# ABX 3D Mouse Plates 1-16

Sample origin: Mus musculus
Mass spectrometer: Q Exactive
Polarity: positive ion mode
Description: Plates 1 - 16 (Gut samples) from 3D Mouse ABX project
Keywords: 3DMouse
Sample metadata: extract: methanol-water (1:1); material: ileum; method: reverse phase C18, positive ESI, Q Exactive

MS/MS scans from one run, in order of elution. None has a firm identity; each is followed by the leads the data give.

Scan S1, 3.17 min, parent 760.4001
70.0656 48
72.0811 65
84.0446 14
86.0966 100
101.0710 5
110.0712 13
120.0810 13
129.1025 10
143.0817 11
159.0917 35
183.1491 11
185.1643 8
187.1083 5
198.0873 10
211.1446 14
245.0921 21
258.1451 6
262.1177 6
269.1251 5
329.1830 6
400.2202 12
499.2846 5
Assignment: Ion C35H54N9O10+, likely [M+H]+ of C35H53N9O10; structure open. Likely class: Polypeptides. Confidence 0.77.
Peak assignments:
269.1251 = C11H17N4O4+
258.1451 = C11H20N3O4+
245.0921 = C13H13N2O3+
211.1446 = C11H19N2O2+
198.0873 = C8H12N3O3+
187.1083 = C8H15N2O3+
185.1643 = C10H21N2O+
183.1491 = C10H19N2O+
159.0917 = C10H11N2+
143.0817 = C6H11N2O2+
120.0810 = C8H10N+
110.0712 = C5H8N3+
101.0710 = C4H9N2O+
86.0966 = C5H12N+
84.0446 = C4H6NO+
72.0811 = C4H10N+
70.0656 = C4H8N+

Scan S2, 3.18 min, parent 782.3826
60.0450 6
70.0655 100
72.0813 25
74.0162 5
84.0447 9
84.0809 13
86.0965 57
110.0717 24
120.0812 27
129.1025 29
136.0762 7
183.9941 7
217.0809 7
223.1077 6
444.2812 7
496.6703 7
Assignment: Ion formula probably C35H53N9NaO10+. This ion alone may not settle the call. Confidence 0.70.
Peak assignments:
223.1077 = C11H15N2O3+
217.0809 = C7H10N6NaO+
136.0762 = C8H10NO+
120.0812 = C8H10N+
110.0717 = C5H8N3+
86.0965 = C5H12N+
84.0809 = C5H10N+
84.0447 = C4H6NO+
72.0813 = C4H10N+
70.0655 = C4H8N+
60.0450 = C2H6NO+

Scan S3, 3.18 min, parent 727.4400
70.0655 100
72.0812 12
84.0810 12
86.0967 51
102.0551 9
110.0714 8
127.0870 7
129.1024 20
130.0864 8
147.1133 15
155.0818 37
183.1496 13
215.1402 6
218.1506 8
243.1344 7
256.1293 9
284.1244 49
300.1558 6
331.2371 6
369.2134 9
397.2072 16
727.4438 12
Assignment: Low-mass fragments fit 155.0818 C7H11N2O2+, 147.1133 C6H15N2O2+, 130.0864 C6H12NO2+, 127.0870 C6H11N2O+, 110.0714 C5H8N3+, 102.0551 C4H8NO2+, 86.0967 C5H12N+, 84.0810 C5H10N+, 72.0812 C4H10N+, 70.0655 C4H8N+. Commonly read as 86.0967 (leucine or isoleucine immonium), 70.0655 (proline immonium), though other structures fit.

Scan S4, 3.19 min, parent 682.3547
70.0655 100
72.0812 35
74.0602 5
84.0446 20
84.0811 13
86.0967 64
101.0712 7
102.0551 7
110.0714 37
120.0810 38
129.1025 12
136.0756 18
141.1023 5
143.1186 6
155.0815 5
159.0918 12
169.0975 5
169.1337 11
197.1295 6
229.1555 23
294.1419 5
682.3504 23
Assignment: Ion C32H49N7NaO8+, likely [M+Na]+ of C32H49N7O8; structure open. This ion alone may not settle the call. Confidence 0.85.
Peak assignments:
682.3504 = C32H49N7NaO8+ (precursor)
229.1555 = C11H21N2O3+
169.1337 = C9H17N2O+
169.0975 = C8H13N2O2+
159.0918 = C10H11N2+
155.0815 = C7H11N2O2+
143.1186 = C7H15N2O+
141.1023 = C7H13N2O+
136.0756 = C8H10NO+
120.0810 = C8H10N+
110.0714 = C5H8N3+
102.0551 = C4H8NO2+
101.0712 = C4H9N2O+
86.0967 = C5H12N+
84.0811 = C5H10N+
84.0446 = C4H6NO+
74.0602 = C3H8NO+
72.0812 = C4H10N+
70.0655 = C4H8N+

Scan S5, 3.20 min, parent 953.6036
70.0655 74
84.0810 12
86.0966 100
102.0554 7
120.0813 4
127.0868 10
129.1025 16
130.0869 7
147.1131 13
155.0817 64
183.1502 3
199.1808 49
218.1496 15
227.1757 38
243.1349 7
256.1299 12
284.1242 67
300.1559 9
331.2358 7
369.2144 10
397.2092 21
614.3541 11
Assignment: Ion C45H81N10O12+, likely [M+H]+ of C45H80N10O12; structure open. Confidence 0.89.
Peak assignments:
331.2358 = C16H27N8+
300.1559 = C13H22N3O5+
284.1242 = C12H18N3O5+
227.1757 = C12H23N2O2+
218.1496 = C9H20N3O3+
199.1808 = C11H23N2O+
155.0817 = C7H11N2O2+
147.1131 = C6H15N2O2+
130.0869 = C6H12NO2+
127.0868 = C6H11N2O+
102.0554 = C4H8NO2+
86.0966 = C5H12N+
84.0810 = C5H10N+
70.0655 = C4H8N+

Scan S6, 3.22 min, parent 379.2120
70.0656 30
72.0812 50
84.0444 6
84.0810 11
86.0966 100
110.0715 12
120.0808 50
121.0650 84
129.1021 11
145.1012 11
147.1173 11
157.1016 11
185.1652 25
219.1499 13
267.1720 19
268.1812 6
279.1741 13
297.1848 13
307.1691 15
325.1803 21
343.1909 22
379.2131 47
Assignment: Ranked ion formulas (unconfirmed): C14H31N6O4S+ 0.61. Top candidate: [M+H]+ of C14H30N6O4S. Under C14H31N6O4S+: assigned ions: 343.1909 C14H27N6O2S+, 325.1803 C14H25N6OS+, 297.1848 C12H29N2O4S+, 279.1741 C12H27N2O3S+, 268.1812 C9H26N5O2S+, 185.1652 C10H21N2O+, 121.0650 C8H9O+, 120.0808 C8H10N+, 110.0715 C5H8N3+, 86.0966 C5H12N+, 84.0810 C5H10N+, 84.0444 C4H6NO+, 72.0812 C4H10N+, 70.0656 C4H8N+. Mass differences fit 2 H2O to 343.1909, 3 H2O to 325.1803.

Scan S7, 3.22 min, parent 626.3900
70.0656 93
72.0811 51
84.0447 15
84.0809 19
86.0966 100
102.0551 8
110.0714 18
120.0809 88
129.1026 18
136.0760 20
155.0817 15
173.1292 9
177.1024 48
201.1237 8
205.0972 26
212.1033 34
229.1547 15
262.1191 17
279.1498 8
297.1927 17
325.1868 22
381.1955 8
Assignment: [M+H]+ of C29H51N7O8; a weak lead is CCC(C)C(NC(=O)CNC(=O)C(CC(C)C)NC(=O)C1CCCN1)C(=O)NC(C(=O)NCC(=O)NCC(=O)O)C(C)CC or something close to it. Likely class: Polypeptides. Confidence 0.51.
Peak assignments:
297.1927 = C14H25N4O3+
279.1498 = C18H19N2O+
262.1191 = C13H16N3O3+
229.1547 = C11H21N2O3+
212.1033 = C9H14N3O3+
205.0972 = C11H13N2O2+
201.1237 = C9H17N2O3+
177.1024 = C10H13N2O+
173.1292 = C8H17N2O2+
155.0817 = C7H11N2O2+
136.0760 = C8H10NO+
120.0809 = C8H10N+
110.0714 = C5H8N3+
102.0551 = C4H8NO2+
86.0966 = C5H12N+
84.0809 = C5H10N+
84.0447 = C4H6NO+
72.0811 = C4H10N+
70.0656 = C4H8N+

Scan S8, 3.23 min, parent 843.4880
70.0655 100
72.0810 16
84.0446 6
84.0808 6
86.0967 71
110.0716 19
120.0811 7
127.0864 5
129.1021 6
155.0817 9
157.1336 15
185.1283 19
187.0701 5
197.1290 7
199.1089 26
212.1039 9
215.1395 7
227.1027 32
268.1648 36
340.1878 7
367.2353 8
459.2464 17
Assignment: Low-mass fragments fit 157.1336 C8H17N2O+, 155.0817 C7H11N2O2+, 127.0864 C6H11N2O+, 120.0811 C8H10N+, 110.0716 C5H8N3+, 86.0967 C5H12N+, 84.0808 C5H10N+, 84.0446 C4H6NO+, 72.0810 C4H10N+, 70.0655 C4H8N+. Commonly read as 110.0716 (histidine immonium), 86.0967 (leucine or isoleucine immonium), 70.0655 (proline immonium), though other structures fit.

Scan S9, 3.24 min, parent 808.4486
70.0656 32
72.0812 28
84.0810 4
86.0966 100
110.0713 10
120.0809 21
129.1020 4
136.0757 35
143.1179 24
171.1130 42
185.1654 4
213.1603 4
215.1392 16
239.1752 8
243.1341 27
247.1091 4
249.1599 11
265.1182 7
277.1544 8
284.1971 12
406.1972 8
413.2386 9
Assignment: Low-mass fragments fit 171.1130 C8H15N2O2+, 143.1179 C7H15N2O+, 136.0757 C8H10NO+, 120.0809 C8H10N+, 110.0713 C5H8N3+, 86.0966 C5H12N+, 72.0812 C4H10N+, 70.0656 C4H8N+. Commonly read as 136.0757 (tyrosine immonium), 120.0809 (phenylalanine immonium), 86.0966 (leucine or isoleucine immonium), though other structures fit.

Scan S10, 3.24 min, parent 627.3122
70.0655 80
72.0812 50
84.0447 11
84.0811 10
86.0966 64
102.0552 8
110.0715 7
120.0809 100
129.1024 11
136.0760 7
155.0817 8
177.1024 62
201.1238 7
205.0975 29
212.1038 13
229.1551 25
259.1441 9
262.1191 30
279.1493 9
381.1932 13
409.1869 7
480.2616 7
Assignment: Ion formula probably C29H44N6NaO8+. This ion alone may not settle the call. Confidence 0.50.
Peak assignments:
381.1932 = C21H25N4O3+
279.1493 = C18H19N2O+
262.1191 = C13H16N3O3+
259.1441 = C15H19N2O2+
229.1551 = C11H21N2O3+
212.1038 = C9H14N3O3+
205.0975 = C11H13N2O2+
201.1238 = C9H17N2O3+
177.1024 = C10H13N2O+
155.0817 = C7H11N2O2+
136.0760 = C8H10NO+
120.0809 = C8H10N+
110.0715 = C5H8N3+
102.0552 = C4H8NO2+
86.0966 = C5H12N+
84.0811 = C5H10N+
84.0447 = C4H6NO+
72.0812 = C4H10N+
70.0655 = C4H8N+

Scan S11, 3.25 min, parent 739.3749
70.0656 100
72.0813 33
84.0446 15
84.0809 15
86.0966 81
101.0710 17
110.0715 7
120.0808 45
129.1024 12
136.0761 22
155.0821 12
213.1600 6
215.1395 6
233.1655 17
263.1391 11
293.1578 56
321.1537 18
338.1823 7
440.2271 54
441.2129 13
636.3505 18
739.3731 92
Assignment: Ion formula probably C34H52N8NaO9+. This ion alone may not settle the call. Confidence 0.73.
Peak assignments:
739.3731 = C34H52N8NaO9+ (precursor)
263.1391 = C14H19N2O3+
233.1655 = C14H21N2O+
215.1395 = C10H19N2O3+
213.1600 = C11H21N2O2+
155.0821 = C7H11N2O2+
136.0761 = C8H10NO+
120.0808 = C8H10N+
110.0715 = C5H8N3+
101.0710 = C4H9N2O+
86.0966 = C5H12N+
84.0809 = C5H10N+
84.0446 = C4H6NO+
72.0813 = C4H10N+
70.0656 = C4H8N+

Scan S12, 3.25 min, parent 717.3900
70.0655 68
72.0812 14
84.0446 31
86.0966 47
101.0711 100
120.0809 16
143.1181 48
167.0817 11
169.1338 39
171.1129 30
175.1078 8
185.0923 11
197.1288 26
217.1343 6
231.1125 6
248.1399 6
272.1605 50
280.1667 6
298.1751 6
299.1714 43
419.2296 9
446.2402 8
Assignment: Ion C34H53N8O9+, likely [M+H]+ of C34H52N8O9; structure open. Confidence 0.74.
Peak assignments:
280.1667 = C14H22N3O3+
272.1605 = C12H22N3O4+
248.1399 = C13H18N3O2+
231.1125 = C13H15N2O2+
217.1343 = C13H17N2O+
197.1288 = C10H17N2O2+
185.0923 = C8H13N2O3+
175.1078 = C7H15N2O3+
171.1129 = C8H15N2O2+
169.1338 = C9H17N2O+
167.0817 = C8H11N2O2+
143.1181 = C7H15N2O+
120.0809 = C8H10N+
101.0711 = C4H9N2O+
86.0966 = C5H12N+
84.0446 = C4H6NO+
72.0812 = C4H10N+
70.0655 = C4H8N+

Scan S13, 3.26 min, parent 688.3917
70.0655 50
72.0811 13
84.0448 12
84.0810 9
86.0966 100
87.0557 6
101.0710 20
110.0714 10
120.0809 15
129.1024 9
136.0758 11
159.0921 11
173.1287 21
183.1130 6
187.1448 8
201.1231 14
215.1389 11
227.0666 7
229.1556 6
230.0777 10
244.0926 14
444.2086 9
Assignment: Ranked ion formulas (unconfirmed): C35H54N5O9+ 0.09. Low-mass fragments fit 173.1287 C8H17N2O2+, 159.0921 C10H11N2+, 136.0758 C8H10NO+, 120.0809 C8H10N+, 110.0714 C5H8N3+, 101.0710 C4H9N2O+, 87.0557 C3H7N2O+, 86.0966 C5H12N+, 84.0810 C5H10N+, 84.0448 C4H6NO+, 72.0811 C4H10N+, 70.0655 C4H8N+. Commonly read as 86.0966 (leucine or isoleucine immonium), 70.0655 (proline immonium), though other structures fit.

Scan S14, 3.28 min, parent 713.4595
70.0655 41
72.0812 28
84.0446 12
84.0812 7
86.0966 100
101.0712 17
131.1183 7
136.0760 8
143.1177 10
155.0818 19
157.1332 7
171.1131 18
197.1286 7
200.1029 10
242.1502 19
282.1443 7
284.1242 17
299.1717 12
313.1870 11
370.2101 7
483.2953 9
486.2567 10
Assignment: Ion formula probably C33H61N8O9+. Confidence 0.53.
Peak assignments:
486.2567 = C21H36N5O8+
483.2953 = C26H43O8+
299.1717 = C13H23N4O4+
284.1242 = C12H18N3O5+
282.1443 = C13H20N3O4+
242.1502 = C11H20N3O3+
200.1029 = C8H14N3O3+
197.1286 = C10H17N2O2+
171.1131 = C8H15N2O2+
157.1332 = C8H17N2O+
155.0818 = C7H11N2O2+
143.1177 = C7H15N2O+
136.0760 = C8H10NO+
131.1183 = C6H15N2O+
101.0712 = C4H9N2O+
86.0966 = C5H12N+
84.0812 = C5H10N+
84.0446 = C4H6NO+
72.0812 = C4H10N+
70.0655 = C4H8N+

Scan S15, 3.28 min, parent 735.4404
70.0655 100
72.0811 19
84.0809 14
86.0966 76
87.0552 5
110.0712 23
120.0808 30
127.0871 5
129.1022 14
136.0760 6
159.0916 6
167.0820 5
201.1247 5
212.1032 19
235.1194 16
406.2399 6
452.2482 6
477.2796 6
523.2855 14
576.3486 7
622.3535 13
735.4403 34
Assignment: Ion formula probably C35H59N8O9+. This ion alone may not settle the call. Confidence 0.54.
Peak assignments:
735.4403 = C35H59N8O9+ (precursor)
523.2855 = C19H39N8O9+
406.2399 = C15H32N7O6+
235.1194 = C11H15N4O2+
212.1032 = C9H14N3O3+
167.0820 = C8H11N2O2+
159.0916 = C10H11N2+
136.0760 = C8H10NO+
127.0871 = C6H11N2O+
120.0808 = C8H10N+
110.0712 = C5H8N3+
87.0552 = C3H7N2O+
86.0966 = C5H12N+
84.0809 = C5H10N+
72.0811 = C4H10N+
70.0655 = C4H8N+

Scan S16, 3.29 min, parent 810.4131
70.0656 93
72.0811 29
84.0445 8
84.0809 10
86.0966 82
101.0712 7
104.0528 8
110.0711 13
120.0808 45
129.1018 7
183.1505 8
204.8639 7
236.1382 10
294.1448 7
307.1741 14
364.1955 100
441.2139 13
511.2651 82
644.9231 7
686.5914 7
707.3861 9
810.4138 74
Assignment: Ion C37H57N9NaO10+, likely [M+Na]+ of C37H57N9O10; structure open. This ion alone may not settle the call. Confidence 0.75.
Peak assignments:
810.4138 = C37H57N9NaO10+ (precursor)
307.1741 = C13H24N4NaO3+
120.0808 = C8H10N+
110.0711 = C5H8N3+
101.0712 = C4H9N2O+
86.0966 = C5H12N+
84.0809 = C5H10N+
84.0445 = C4H6NO+
72.0811 = C4H10N+
70.0656 = C4H8N+

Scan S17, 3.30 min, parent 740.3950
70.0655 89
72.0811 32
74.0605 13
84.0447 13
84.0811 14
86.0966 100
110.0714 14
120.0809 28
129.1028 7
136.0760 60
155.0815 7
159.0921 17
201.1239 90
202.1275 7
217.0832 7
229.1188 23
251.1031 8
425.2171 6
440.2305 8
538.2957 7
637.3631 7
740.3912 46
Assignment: Ion formula probably C35H55N7NaO9+. This ion alone may not settle the call. Confidence 0.72.
Peak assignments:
740.3912 = C35H55N7NaO9+ (precursor)
538.2957 = C22H41N7NaO7+
251.1031 = C12H15N2O4+
229.1188 = C10H17N2O4+
201.1239 = C9H17N2O3+
159.0921 = C10H11N2+
155.0815 = C7H11N2O2+
136.0760 = C8H10NO+
120.0809 = C8H10N+
110.0714 = C5H8N3+
86.0966 = C5H12N+
84.0811 = C5H10N+
84.0447 = C4H6NO+
74.0605 = C3H8NO+
72.0811 = C4H10N+
70.0655 = C4H8N+

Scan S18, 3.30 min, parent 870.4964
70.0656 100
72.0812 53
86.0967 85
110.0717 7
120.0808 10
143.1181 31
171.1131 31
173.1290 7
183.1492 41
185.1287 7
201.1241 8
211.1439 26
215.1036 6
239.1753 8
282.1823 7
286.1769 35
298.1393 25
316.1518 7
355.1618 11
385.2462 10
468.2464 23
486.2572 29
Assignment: Low-mass fragments fit 173.1290 C8H17N2O2+, 171.1131 C8H15N2O2+, 143.1181 C7H15N2O+, 120.0808 C8H10N+, 110.0717 C5H8N3+, 86.0967 C5H12N+, 72.0812 C4H10N+, 70.0656 C4H8N+. Commonly read as 86.0967 (leucine or isoleucine immonium), 70.0656 (proline immonium), though other structures fit.

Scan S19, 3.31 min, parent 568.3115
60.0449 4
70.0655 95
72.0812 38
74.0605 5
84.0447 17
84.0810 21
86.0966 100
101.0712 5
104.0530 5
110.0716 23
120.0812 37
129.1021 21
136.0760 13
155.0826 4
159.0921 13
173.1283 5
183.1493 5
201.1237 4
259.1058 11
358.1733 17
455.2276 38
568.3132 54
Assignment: Ion C28H43N5NaO6+, likely [M+Na]+ of C28H43N5O6; structure open. Likely class: Polypeptides. This ion alone may not settle the call. Confidence 0.87.
Peak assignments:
568.3132 = C28H43N5NaO6+ (precursor)
455.2276 = C22H32N4NaO5+
259.1058 = C12H16N2NaO3+
183.1493 = C10H19N2O+
173.1283 = C8H17N2O2+
159.0921 = C10H11N2+
136.0760 = C8H10NO+
120.0812 = C8H10N+
110.0716 = C5H8N3+
101.0712 = C4H9N2O+
86.0966 = C5H12N+
84.0810 = C5H10N+
84.0447 = C4H6NO+
74.0605 = C3H8NO+
72.0812 = C4H10N+
70.0655 = C4H8N+
60.0449 = C2H6NO+

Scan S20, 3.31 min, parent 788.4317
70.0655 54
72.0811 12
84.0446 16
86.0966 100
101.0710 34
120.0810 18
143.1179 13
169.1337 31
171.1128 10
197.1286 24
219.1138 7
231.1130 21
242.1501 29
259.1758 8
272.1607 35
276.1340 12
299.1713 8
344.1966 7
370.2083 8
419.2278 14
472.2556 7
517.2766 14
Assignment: Ion C37H58N9O10+, likely [M+H]+ of C37H57N9O10; structure open. Likely class: Polypeptides. Confidence 0.80.
Peak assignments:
419.2278 = C20H35O9+
344.1966 = C19H26N3O3+
276.1340 = C14H18N3O3+
272.1607 = C12H22N3O4+
242.1501 = C11H20N3O3+
231.1130 = C13H15N2O2+
219.1138 = C12H15N2O2+
197.1286 = C10H17N2O2+
171.1128 = C8H15N2O2+
169.1337 = C9H17N2O+
143.1179 = C7H15N2O+
120.0810 = C8H10N+
101.0710 = C4H9N2O+
86.0966 = C5H12N+
84.0446 = C4H6NO+
72.0811 = C4H10N+
70.0655 = C4H8N+

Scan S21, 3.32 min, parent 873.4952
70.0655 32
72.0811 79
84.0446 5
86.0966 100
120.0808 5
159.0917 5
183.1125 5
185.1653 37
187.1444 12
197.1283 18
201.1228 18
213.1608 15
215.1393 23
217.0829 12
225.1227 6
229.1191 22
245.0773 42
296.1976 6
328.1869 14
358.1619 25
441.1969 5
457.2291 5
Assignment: Ion formula probably C39H69N8O14+. Confidence 0.62.
Peak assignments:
328.1869 = C15H26N3O5+
296.1976 = C15H26N3O3+
245.0773 = C9H13N2O6+
215.1393 = C10H19N2O3+
213.1608 = C11H21N2O2+
201.1228 = C9H17N2O3+
197.1283 = C10H17N2O2+
187.1444 = C9H19N2O2+
185.1653 = C10H21N2O+
183.1125 = C9H15N2O2+
159.0917 = C10H11N2+
120.0808 = C8H10N+
86.0966 = C5H12N+
84.0446 = C4H6NO+
72.0811 = C4H10N+
70.0655 = C4H8N+

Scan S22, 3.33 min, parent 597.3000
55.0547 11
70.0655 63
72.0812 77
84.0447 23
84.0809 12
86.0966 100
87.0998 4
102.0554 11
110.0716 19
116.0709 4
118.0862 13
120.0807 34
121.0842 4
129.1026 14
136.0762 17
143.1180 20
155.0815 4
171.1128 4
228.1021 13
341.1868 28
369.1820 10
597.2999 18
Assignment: Low-mass fragments fit 143.1180 C7H15N2O+, 136.0762 C8H10NO+, 120.0807 C8H10N+, 118.0862 C5H12NO2+, 110.0716 C5H8N3+, 102.0554 C4H8NO2+, 86.0966 C5H12N+, 84.0809 C5H10N+, 84.0447 C4H6NO+, 72.0812 C4H10N+, 70.0655 C4H8N+, 55.0547 C4H7+. Commonly read as 136.0762 (tyrosine immonium), 120.0807 (phenylalanine immonium), 110.0716 (histidine immonium), though other structures fit.
